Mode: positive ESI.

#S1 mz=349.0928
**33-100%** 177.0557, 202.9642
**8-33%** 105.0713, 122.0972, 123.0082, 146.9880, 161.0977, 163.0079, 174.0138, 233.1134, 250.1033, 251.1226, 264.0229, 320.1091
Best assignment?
Low-mass fragments fit 122.0972 C8H12N+. Eluted at 3.0 min. Collision energy 15.

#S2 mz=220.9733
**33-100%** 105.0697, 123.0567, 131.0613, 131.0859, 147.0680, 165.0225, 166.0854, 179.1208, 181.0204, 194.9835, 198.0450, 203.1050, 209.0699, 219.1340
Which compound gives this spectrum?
No annotation. Eluted at 3.0 min. Collision energy 15.

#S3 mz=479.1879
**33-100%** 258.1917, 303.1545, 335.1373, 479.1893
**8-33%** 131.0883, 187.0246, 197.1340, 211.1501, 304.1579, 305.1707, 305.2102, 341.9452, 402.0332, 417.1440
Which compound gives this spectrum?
Neutral losses: C6H8O6 to 303.1545. Eluted at 4.4 min. Collision energy 15.

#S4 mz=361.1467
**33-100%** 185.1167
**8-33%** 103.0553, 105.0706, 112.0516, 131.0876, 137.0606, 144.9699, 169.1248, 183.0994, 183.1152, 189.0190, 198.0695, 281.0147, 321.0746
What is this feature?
Neutral losses: C6H8O6 to 185.1167. Low-mass fragments fit 105.0706 C8H9+, 103.0553 C8H7+. Eluted at 3.1 min. Collision energy 15.

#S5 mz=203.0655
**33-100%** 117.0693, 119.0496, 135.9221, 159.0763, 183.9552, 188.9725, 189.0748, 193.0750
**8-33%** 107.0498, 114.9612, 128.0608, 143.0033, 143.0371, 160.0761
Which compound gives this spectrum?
Neutral losses: CO2 to 159.0763. Eluted at 5.7 min. Collision energy 15.

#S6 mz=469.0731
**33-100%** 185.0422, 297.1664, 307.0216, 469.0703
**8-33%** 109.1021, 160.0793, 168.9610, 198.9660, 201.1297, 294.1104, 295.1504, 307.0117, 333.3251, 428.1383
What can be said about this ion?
Ion formula probably C21H18NaO11+. Much of the strong signal is not assigned to this ion. Eluted at 4.4 min. Collision energy 15.

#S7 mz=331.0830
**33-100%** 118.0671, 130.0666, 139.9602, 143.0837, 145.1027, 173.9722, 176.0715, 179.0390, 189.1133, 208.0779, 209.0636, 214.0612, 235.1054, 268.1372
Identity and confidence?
Unknown. Eluted at 3.0 min. Collision energy 15.

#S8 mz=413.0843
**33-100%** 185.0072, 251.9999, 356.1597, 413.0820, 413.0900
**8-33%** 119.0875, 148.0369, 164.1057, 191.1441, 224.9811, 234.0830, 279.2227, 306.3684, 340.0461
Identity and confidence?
No annotation. The spectrum may be mixed. Eluted at 5.2 min. Collision energy 15.

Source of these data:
Mass spectrometer: Waters SYNAPT G2-S
